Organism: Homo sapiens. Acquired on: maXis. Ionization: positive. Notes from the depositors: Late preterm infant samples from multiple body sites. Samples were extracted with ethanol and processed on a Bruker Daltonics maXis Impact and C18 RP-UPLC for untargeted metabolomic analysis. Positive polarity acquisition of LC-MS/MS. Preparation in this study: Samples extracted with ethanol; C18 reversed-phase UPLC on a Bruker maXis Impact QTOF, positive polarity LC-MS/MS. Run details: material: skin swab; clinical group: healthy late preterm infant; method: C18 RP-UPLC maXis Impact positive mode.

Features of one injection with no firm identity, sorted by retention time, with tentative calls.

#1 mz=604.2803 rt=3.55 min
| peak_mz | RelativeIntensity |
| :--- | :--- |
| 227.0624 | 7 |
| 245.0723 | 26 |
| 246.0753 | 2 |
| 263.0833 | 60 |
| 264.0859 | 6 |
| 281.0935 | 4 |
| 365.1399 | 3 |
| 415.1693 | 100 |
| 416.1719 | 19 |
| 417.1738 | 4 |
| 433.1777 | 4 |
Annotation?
C30H39N5NaO7+; most likely C30H39N5O7 as [M+Na]+. No structure assigned. Another ion of the same compound would help confirm this.

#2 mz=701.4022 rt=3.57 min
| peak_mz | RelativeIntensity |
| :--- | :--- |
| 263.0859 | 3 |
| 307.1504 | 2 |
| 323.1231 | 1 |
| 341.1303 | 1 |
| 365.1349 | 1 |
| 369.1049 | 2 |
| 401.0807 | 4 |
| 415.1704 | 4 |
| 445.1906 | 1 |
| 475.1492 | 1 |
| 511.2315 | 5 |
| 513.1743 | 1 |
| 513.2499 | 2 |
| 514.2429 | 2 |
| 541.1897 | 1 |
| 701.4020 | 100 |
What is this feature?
Likely HO-PEG15-OH, OCCOCCOCCOCCOCCOCCOCCOCCOCCOCCOCCOCCOCCOCCOCCO (C30H62O16, [M+Na]+). Another ion of the same compound would help confirm this.
Assigned peaks: m/z 701.4020 precursor; m/z 513.2499 C20H42NaO13+; m/z 511.2315 C20H40NaO13+; m/z 445.1906 C17H33O13+

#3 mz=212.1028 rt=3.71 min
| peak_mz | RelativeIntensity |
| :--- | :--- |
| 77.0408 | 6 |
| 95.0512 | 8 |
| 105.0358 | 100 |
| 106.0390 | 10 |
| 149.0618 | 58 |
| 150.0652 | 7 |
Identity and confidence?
Tentative composition C11H15O4+. The selected precursor is its M+1 isotope peak.

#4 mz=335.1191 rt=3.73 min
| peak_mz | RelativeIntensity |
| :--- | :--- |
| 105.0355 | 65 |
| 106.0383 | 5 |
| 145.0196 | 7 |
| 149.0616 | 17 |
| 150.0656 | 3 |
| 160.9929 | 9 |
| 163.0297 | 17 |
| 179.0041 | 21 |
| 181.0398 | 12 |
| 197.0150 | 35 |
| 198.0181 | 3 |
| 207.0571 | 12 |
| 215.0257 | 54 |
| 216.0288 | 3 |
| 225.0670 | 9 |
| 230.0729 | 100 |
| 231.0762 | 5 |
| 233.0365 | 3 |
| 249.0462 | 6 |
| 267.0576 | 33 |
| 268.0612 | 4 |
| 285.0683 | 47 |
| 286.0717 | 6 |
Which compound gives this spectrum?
Losses from the precursor: C5H8 to 267.0576. Formula candidates: C15H19N4O3S+ 0.15.

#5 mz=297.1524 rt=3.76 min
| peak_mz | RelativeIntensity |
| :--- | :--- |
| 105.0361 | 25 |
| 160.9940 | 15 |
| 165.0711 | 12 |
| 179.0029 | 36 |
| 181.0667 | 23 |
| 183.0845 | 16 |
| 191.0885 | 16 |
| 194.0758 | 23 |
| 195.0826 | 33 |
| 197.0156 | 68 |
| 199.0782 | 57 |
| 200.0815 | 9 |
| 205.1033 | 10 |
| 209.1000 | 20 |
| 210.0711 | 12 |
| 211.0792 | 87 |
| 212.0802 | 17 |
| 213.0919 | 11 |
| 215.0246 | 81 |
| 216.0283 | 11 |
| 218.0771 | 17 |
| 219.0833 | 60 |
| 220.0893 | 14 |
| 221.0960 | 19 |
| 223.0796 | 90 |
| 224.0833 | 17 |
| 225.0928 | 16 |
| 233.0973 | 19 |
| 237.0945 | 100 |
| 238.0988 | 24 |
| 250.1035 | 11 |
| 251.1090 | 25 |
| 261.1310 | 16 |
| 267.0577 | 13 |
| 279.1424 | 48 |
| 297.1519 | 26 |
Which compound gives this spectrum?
The ion is C19H21O3+. This scan alone may not settle the call. Much of the strong signal is not assigned to this ion.

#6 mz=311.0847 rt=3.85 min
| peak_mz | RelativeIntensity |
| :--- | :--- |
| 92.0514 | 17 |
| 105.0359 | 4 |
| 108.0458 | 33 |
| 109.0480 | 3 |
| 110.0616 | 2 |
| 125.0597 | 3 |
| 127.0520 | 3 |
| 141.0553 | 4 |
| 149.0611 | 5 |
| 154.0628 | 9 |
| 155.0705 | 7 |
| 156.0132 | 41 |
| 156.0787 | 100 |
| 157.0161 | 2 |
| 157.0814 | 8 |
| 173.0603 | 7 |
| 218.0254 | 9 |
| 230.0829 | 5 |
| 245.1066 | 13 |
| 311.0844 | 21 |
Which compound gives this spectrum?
[M+H]+ of C12H14N4O4S; a weak lead is Sulfadimethoxine, COc1cc(NS(=O)(=O)c2ccc(N)cc2)nc(OC)n1 or something close to it. This scan alone may not settle the call.
Assigned peaks: m/z 311.0844 precursor; m/z 245.1066 C12H13N4O2+ loss of H2O2S; m/z 156.0132 C6H6NO2S+; m/z 155.0705 C8H11O3+; m/z 149.0611 C9H9O2+; m/z 141.0553 C7H9O3+; m/z 108.0458 C6H6NO+
Structure candidates for C12H14N4O4S [M+H]+, most likely first: Sulfadimethoxine, COc1cc(NS(=O)(=O)c2ccc(N)cc2)nc(OC)n1 (43%); sulphamoprine, COc1cc(OC)nc(NS(=O)(=O)c2ccc(N)cc2)n1 (5%); Sulfadoxine, COc1ncnc(NS(=O)(=O)c2ccc(N)cc2)c1OC (3%); none of these (49%)

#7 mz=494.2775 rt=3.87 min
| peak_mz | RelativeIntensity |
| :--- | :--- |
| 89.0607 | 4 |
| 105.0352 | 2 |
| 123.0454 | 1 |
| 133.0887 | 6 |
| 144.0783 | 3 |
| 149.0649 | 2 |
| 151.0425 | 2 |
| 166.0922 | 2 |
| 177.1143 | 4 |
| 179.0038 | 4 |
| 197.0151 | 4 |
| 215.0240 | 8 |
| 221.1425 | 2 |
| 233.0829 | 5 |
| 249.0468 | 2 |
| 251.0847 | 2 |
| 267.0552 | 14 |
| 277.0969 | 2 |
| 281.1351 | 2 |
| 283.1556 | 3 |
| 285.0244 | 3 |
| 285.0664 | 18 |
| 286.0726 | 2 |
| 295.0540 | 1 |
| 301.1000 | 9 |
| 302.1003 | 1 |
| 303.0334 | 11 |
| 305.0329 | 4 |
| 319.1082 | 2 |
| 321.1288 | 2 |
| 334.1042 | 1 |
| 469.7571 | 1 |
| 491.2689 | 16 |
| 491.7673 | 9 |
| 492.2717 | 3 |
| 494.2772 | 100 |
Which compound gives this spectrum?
Tentative composition C24H41NNaO8+. Another ion of the same compound would help confirm this.

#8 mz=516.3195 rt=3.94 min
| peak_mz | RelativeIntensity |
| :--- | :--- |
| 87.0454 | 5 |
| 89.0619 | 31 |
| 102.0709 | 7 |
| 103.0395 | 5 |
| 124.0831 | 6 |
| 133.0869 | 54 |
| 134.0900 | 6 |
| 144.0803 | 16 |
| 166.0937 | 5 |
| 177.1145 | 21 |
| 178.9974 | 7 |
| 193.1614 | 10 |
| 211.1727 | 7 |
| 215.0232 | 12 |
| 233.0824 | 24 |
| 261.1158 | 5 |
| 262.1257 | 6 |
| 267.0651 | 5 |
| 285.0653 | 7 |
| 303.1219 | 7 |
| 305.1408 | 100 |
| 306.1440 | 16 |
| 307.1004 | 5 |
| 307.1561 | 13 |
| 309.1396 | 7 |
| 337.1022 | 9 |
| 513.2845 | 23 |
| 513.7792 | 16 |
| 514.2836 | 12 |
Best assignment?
Tentative composition C26H46NO9+. This scan alone may not settle the call.

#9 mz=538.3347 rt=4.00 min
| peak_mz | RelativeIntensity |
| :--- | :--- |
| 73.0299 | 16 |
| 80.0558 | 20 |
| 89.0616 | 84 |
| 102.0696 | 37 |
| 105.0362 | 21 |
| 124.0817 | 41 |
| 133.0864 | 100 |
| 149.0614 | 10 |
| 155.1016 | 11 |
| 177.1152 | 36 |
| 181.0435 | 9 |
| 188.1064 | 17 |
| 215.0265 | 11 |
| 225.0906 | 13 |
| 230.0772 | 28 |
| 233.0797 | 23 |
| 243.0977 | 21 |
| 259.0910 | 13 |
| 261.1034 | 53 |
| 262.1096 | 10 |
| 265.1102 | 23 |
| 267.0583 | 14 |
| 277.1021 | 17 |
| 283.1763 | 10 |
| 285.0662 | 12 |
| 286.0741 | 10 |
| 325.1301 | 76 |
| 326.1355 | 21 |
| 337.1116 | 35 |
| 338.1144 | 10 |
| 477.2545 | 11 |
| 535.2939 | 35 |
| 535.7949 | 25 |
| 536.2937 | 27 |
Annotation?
Small ions: 89.0616 C4H9O2+, 73.0299 C3H5O2+.

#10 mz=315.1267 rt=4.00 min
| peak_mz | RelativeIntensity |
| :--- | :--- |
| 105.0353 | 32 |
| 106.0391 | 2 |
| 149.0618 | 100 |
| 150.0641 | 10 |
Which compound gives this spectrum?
[M+H]+ of C18H18O5; probably Diethylene glycol dibenzoate, O=C(OCCOCCOC(=O)c1ccccc1)c1ccccc1 or a near isomer.
Assigned peaks: m/z 149.0618 C9H9O2+; m/z 105.0353 C7H5O+
Structure candidates for C18H18O5 [M+H]+, most likely first: Diethylene glycol dibenzoate, O=C(OCCOCCOC(=O)c1ccccc1)c1ccccc1 (48%); none of these (52%)

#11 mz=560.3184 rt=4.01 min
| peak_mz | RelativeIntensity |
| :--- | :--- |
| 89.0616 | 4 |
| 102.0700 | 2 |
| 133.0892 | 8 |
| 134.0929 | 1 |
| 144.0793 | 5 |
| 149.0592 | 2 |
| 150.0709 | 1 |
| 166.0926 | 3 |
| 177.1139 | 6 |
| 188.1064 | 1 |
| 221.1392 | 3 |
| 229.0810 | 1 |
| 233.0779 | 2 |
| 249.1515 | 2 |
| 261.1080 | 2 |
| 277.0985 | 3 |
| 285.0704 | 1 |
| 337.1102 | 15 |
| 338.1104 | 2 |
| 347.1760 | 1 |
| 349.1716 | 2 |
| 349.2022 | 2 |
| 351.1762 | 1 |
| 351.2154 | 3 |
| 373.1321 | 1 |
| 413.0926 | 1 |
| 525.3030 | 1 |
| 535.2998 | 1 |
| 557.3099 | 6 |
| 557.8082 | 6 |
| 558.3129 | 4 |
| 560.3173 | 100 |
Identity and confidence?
Tentative composition C26H46N3O10+. Another ion of the same compound would help confirm this.
Assigned peaks: m/z 351.1762 C14H27N2O8+; m/z 349.2022 C20H29O5+; m/z 338.1104 C12H20NO10+; m/z 337.1102 C13H21O10+; m/z 261.1080 C10H17N2O6+; m/z 233.0779 C8H13N2O6+; m/z 229.0810 C9H13N2O5+; m/z 221.1392 C10H21O5+; m/z 188.1064 C12H14NO+; m/z 177.1139 C8H17O4+; m/z 149.0592 C9H9O2+; m/z 144.0793 C10H10N+; m/z 89.0616 C4H9O2+

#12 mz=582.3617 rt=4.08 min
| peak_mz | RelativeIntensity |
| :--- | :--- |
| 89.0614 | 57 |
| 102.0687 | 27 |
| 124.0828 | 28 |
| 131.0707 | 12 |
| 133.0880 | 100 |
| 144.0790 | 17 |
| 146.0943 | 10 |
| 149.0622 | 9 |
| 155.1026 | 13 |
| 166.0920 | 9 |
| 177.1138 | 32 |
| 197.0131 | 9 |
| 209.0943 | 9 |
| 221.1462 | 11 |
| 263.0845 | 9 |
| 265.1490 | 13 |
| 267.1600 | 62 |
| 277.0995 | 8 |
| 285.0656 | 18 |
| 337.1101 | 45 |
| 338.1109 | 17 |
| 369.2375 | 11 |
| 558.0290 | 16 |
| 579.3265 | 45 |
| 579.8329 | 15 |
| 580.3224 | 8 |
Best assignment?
Tentative composition C38H48NO4+. Another ion of the same compound would help confirm this.
Assigned peaks: m/z 277.0995 C22H13+; m/z 267.1600 C15H23O4+; m/z 263.0845 C21H11+; m/z 209.0943 C15H13O+; m/z 131.0707 C6H11O3+

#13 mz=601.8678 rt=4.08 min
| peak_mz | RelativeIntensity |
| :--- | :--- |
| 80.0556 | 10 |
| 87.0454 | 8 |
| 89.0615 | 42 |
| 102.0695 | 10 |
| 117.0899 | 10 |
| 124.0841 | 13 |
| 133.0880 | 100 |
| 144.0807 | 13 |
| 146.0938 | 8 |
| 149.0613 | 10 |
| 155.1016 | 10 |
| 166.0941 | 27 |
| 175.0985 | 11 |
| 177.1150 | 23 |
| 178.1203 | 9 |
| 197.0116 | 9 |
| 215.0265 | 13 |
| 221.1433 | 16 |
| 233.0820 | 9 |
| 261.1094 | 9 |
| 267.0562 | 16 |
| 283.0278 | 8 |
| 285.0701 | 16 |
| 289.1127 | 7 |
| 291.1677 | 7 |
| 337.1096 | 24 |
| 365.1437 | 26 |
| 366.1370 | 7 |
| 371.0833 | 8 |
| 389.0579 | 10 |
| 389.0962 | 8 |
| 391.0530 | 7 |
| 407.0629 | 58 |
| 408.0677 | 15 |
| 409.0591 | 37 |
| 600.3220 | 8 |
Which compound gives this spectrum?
Small ions: 89.0615 C4H9O2+, 87.0454 C4H7O2+.

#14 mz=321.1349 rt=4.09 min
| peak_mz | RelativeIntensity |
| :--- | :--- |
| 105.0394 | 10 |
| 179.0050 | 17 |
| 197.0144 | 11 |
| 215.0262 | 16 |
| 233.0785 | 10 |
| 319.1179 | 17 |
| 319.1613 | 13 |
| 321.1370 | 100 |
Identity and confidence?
Tentative composition C17H21O6+. This scan alone may not settle the call.

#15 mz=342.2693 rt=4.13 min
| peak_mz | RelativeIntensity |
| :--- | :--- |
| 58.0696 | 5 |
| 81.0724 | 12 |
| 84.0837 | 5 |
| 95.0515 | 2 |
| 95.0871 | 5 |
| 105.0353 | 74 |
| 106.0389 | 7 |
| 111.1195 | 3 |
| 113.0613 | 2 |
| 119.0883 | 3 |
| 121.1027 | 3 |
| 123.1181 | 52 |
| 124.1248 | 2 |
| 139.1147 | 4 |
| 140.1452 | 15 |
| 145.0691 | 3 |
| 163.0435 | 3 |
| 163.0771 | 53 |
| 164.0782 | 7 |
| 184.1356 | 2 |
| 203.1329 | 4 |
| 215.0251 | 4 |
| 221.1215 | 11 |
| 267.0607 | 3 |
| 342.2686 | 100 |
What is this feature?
Small ions: 140.1452 C9H18N+, 123.1181 C9H15+, 95.0871 C7H11+.

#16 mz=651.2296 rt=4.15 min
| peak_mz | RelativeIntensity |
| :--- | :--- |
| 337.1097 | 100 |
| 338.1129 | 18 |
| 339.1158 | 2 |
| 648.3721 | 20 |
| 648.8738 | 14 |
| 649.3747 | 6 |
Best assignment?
Formula candidates: C31H39O15+ 0.17.
